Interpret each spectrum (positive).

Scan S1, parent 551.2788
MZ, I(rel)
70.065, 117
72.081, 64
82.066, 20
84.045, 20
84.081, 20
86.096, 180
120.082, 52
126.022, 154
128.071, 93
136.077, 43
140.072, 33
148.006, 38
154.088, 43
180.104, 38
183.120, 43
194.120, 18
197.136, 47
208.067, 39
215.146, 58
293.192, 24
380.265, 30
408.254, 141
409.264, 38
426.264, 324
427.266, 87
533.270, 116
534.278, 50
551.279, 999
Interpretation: Neutral losses: H2O to 533.270. Small ions: 86.096 C5H12N+, 84.081 C5H10N+, 84.045 C4H6NO+, 82.066 C5H8N+, 72.081 C4H10N+, 70.065 C4H8N+. No confident formula. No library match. Observed at 168 s.

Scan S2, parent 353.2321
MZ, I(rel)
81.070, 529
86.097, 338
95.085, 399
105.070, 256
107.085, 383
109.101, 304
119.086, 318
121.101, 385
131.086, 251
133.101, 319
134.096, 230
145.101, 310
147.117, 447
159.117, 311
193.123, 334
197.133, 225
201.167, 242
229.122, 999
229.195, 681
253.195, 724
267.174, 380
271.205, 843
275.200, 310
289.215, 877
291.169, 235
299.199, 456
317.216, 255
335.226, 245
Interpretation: Neutral losses: CH2O2 + H2O to 289.215. Small ions: 159.117 C12H15+, 147.117 C11H15+, 145.101 C11H13+, 134.096 C9H12N+, 133.101 C10H13+, 131.086 C10H11+, 121.101 C9H13+, 119.086 C9H11+, 109.101 C8H13+, 107.085 C8H11+, 105.070 C8H9+, 95.085 C7H11+, 86.097 C5H12N+, 81.070 C6H9+. No confident formula. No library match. Observed at 168 s.

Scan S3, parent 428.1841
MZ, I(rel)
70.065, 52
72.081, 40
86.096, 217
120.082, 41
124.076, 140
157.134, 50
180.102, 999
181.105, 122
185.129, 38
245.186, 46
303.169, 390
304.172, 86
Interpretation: Small ions: 86.096 C5H12N+, 70.065 C4H8N+. Ranked ion formulas (unconfirmed): C19H30N3O6S+ (92% of fragment height). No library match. Observed at 169 s.

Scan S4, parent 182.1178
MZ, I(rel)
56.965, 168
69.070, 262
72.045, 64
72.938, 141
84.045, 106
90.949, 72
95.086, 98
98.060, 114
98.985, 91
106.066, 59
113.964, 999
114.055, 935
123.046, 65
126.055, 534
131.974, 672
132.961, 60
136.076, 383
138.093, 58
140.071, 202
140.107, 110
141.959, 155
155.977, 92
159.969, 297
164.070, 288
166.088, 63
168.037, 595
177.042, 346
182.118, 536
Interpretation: Best ion formula, uncertain: C10H16NO2+. This scan alone may not settle the call. Some main peaks are unassigned, so the spectrum may be mixed. Observed at 170 s.

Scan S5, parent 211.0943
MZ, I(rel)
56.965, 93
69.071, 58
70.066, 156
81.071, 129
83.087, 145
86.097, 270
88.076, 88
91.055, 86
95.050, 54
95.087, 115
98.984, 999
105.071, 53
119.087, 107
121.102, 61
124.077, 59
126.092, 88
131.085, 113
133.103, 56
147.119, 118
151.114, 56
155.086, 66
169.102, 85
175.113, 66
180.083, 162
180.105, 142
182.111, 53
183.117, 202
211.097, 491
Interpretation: Small ions: 131.085 C10H11+, 95.087 C7H11+, 88.076 C4H10NO+, 83.087 C6H11+, 81.071 C6H9+, 70.066 C4H8N+, 69.071 C5H9+. No confident formula. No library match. Observed at 170 s.

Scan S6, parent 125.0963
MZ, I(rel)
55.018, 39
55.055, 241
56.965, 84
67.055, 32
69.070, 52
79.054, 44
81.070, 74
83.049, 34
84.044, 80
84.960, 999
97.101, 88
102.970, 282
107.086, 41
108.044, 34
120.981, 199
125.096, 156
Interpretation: C8H13O+; most likely C8H12O as [M+H]+. No structure assigned. Some main peaks are unassigned, so the spectrum may be mixed. Observed at 170 s.

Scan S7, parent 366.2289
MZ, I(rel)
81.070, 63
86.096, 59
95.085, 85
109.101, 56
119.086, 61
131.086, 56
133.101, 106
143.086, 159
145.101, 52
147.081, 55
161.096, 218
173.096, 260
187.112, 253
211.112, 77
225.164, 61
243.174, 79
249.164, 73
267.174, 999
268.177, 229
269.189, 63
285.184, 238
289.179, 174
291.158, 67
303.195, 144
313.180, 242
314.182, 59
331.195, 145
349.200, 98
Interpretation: Ranked ion formulas (unconfirmed): C20H32NO5+ (86% of fragment height). Assuming C20H32NO5+: main product ions: 349.200 C20H29O5+, 313.180 C20H25O3+, 303.195 C19H27O3+, 291.158 C17H23O4+, 289.179 C18H25O3+, 285.184 C19H25O2+, 269.189 C19H25O+, 267.174 C19H23O+, 249.164 C19H21+, 243.174 C17H23O+, 225.164 C17H21+, 187.112 C13H15O+, 173.096 C12H13O+, 161.096 C11H13O+, 147.081 C10H11O+, 145.101 C11H13+, 143.086 C11H11+, 133.101 C10H13+, 131.086 C10H11+, 119.086 C9H11+, 109.101 C8H13+, 95.085 C7H11+, 81.070 C6H9+. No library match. Observed at 171 s.

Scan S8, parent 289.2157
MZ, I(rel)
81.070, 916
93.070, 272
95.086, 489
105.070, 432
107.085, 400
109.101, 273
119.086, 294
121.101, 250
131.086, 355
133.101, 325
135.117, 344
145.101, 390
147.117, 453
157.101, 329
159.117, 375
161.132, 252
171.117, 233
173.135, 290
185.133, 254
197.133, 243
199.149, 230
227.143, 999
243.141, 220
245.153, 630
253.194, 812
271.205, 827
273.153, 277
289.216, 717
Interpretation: Neutral losses: H2O to 271.205, 2 H2O to 253.194. Small ions: 171.117 C13H15+, 161.132 C12H17+, 159.117 C12H15+, 157.101 C12H13+, 147.117 C11H15+, 145.101 C11H13+, 135.117 C10H15+, 133.101 C10H13+, 131.086 C10H11+, 121.101 C9H13+, 119.086 C9H11+, 109.101 C8H13+, 107.085 C8H11+, 105.070 C8H9+, 95.086 C7H11+, 93.070 C7H9+, 81.070 C6H9+. No confident formula. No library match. Observed at 172 s.

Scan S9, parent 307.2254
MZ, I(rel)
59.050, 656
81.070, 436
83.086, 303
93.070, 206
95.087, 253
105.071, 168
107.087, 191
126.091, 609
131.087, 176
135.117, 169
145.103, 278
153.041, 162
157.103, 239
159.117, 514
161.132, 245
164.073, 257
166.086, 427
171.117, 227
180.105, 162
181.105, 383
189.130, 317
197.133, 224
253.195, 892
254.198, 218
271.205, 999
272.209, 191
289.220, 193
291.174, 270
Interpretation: Neutral losses: 2 H2O to 271.205, 3 H2O to 253.195. Small ions: 161.132 C12H17+, 159.117 C12H15+, 135.117 C10H15+, 95.087 C7H11+, 93.070 C7H9+, 83.086 C6H11+, 81.070 C6H9+, 59.050 C3H7O+. No confident formula. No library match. Observed at 172 s.

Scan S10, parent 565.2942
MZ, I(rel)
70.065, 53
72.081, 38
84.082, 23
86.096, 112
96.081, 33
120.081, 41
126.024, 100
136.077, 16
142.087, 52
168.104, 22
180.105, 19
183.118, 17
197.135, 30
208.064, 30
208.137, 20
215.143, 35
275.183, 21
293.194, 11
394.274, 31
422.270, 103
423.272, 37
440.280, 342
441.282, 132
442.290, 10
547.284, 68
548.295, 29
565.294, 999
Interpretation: Neutral losses: H2O to 547.284. Small ions: 120.081 C8H10N+, 96.081 C6H10N+, 86.096 C5H12N+, 84.082 C5H10N+, 72.081 C4H10N+, 70.065 C4H8N+. Ranked ion formulas (unconfirmed): C29H45N2O7S+ (97% of fragment height). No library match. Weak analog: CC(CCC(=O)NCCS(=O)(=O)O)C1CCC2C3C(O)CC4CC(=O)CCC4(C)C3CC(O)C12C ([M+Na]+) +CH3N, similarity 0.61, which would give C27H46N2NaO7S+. Observed at 173 s.

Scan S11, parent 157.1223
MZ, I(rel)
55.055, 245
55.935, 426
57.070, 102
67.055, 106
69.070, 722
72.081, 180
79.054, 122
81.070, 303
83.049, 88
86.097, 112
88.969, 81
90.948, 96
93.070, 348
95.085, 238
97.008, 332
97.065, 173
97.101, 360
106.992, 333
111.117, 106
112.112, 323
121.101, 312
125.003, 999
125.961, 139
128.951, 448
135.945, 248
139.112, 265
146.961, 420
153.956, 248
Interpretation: Neutral losses: H2O to 139.112, 2 H2O to 121.101, CH2O2 to 111.117, C2H4O2 to 97.101. Small ions: 112.112 C7H14N+, 111.117 C8H15+, 97.101 C7H13+, 95.085 C7H11+, 86.097 C5H12N+, 81.070 C6H9+, 69.070 C5H9+, 67.055 C5H7+, 57.070 C4H9+, 55.055 C4H7+. No confident formula. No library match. Observed at 174 s.

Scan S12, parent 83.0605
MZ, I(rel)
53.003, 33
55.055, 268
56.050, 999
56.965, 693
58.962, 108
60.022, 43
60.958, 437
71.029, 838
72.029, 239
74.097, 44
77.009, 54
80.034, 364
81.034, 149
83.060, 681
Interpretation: Ion formula C4H7N2+; adduct and structure open. This scan alone may not settle the call. Some main peaks are unassigned, so the spectrum may be mixed. Observed at 174 s.

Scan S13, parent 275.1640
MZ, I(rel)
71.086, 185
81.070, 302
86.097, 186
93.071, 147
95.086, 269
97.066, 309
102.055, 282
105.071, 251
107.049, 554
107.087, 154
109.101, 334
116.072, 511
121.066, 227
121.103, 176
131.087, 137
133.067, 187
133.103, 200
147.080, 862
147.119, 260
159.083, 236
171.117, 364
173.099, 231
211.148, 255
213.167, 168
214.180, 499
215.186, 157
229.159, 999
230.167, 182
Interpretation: Neutral losses: CH2O2 to 229.159, CH2O2 + H2O to 211.148. Small ions: 171.117 C13H15+, 131.087 C10H11+, 109.101 C8H13+, 107.087 C8H11+, 105.071 C8H9+, 97.066 C6H9O+, 95.086 C7H11+, 93.071 C7H9+, 86.097 C5H12N+, 81.070 C6H9+, 71.086 C5H11+. No confident formula. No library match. Observed at 174 s.

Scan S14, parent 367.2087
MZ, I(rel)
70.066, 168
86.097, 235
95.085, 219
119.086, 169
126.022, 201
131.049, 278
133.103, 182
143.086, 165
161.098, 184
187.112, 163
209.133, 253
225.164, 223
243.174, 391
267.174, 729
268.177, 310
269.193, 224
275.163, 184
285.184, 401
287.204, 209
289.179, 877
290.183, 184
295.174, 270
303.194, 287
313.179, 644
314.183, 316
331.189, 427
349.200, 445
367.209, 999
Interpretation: Neutral losses: H2O to 349.200, 2 H2O to 331.189, CH2O2 + H2O to 303.194. Small ions: 143.086 C11H11+, 119.086 C9H11+, 95.085 C7H11+, 86.097 C5H12N+, 70.066 C4H8N+. No confident formula. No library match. Observed at 174 s.

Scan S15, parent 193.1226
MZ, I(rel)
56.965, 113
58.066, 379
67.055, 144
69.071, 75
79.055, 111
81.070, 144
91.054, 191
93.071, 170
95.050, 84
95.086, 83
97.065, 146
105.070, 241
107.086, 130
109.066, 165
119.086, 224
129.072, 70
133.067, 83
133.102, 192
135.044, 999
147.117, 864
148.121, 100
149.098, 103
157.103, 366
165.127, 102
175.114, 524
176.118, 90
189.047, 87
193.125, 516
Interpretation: Neutral losses: CO to 165.127, CH2O2 to 147.117, C2H4O2 to 133.102. Small ions: 147.117 C11H15+, 133.102 C10H13+, 119.086 C9H11+, 107.086 C8H11+, 105.070 C8H9+, 95.086 C7H11+, 95.050 C6H7O+, 93.071 C7H9+, 91.054 C7H7+, 81.070 C6H9+, 79.055 C6H7+, 69.071 C5H9+, 67.055 C5H7+, 58.066 C3H8N+. No confident formula. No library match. Observed at 175 s.

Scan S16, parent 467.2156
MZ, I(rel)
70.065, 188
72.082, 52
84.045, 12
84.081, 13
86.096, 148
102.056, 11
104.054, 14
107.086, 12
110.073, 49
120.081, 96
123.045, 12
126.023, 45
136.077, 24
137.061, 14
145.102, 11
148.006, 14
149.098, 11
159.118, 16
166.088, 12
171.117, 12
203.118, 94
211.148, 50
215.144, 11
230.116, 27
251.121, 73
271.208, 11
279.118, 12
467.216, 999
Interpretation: [M+Na]+ of C24H32N2O6; best candidate, uncertain: JBIR-94, COc1cc(CCC(=O)NCCCCNC(=O)CCc2ccc(O)c(OC)c2)ccc1O. This ion alone may not settle the call. Confidence 0.53. Observed at 176 s.
Peak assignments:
  70.065 C4H8N+
  72.082 C4H10N+
  84.045 C4H6NO+
  84.081 C5H10N+
  86.096 C5H12N+
  102.056 C4H8NO2+
  107.086 C8H11+
  120.081 C8H10N+
  123.045 C7H7O2+
  145.102 C11H13+
  171.117 C13H15+
  203.118 C12H15N2O+
  211.148 C16H19+
  215.144 C15H19O+
  230.116 C12H17NNaO2+
  279.118 C22H15+
  467.216 C24H32N2NaO6+ precursor

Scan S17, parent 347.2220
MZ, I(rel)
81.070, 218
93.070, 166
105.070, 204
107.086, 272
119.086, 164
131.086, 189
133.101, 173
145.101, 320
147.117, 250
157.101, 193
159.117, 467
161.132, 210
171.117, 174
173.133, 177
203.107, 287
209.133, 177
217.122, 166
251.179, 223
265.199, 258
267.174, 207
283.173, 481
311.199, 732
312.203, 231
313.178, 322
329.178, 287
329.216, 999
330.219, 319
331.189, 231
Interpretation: C21H31O4+; most likely C21H30O4 as [M+H]+. No structure assigned. Confidence 0.82. Observed at 176 s.
Peak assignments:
  81.070 C6H9+
  93.070 C7H9+
  105.070 C8H9+
  107.086 C8H11+
  119.086 C9H11+
  131.086 C10H11+
  133.101 C10H13+
  145.101 C11H13+
  147.117 C11H15+
  157.101 C12H13+
  159.117 C12H15+
  161.132 C12H17+
  171.117 C13H15+
  173.133 C13H17+
  203.107 C13H15O2+
  217.122 C14H17O2+
  251.179 C19H23+ loss of C2H8O4
  267.174 C19H23O+ loss of C2H8O3
  311.199 C21H27O2+ loss of 2 H2O
  313.178 C20H25O3+ loss of CH6O
  331.189 C20H27O4+ loss of CH4

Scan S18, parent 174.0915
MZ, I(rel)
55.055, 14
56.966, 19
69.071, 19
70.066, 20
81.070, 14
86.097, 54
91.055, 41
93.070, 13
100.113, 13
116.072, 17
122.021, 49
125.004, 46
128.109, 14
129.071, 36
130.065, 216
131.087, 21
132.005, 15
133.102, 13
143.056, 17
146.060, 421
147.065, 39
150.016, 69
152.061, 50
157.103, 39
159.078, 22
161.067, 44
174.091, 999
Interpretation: Ion formula C11H12NO+; adduct and structure open. This scan alone may not settle the call. Confidence 0.93. Observed at 177 s.
Peak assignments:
  69.071 C5H9+
  70.066 C4H8N+
  91.055 C7H7+ loss of C4H5NO
  130.065 C9H8N+ loss of C2H4O
  146.060 C9H8NO+ loss of C2H4
  174.091 C11H12NO+ precursor

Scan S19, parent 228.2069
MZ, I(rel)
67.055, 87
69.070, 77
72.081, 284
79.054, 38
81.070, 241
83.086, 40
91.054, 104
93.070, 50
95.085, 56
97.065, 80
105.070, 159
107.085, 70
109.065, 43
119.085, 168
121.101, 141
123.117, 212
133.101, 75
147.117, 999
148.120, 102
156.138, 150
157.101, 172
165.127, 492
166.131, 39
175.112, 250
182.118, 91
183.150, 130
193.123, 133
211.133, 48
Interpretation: Best ion formula, uncertain: C12H26N3O+. The call may need more than this one scan. Observed at 177 s.

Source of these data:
Organism or sample type: Mus musculus
Instrument: Q-Exactive
Preparation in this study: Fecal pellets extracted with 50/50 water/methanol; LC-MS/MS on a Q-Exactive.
Medium: high-fat diet
Treatment: intermittent hypoxia (IHH)
Setting: In chamber
Latitude and longitude as deposited: 32.84 N, 117.26 W
Genotype: LDLR knockout
Material: feces
Time: collection 8
Extract: 50/50 water/methanol
Dose: 8 weeks
Cage: 1
Dataset: Mouse Fecal Metabolites
Keywords: Mouse, Fecal, Feces
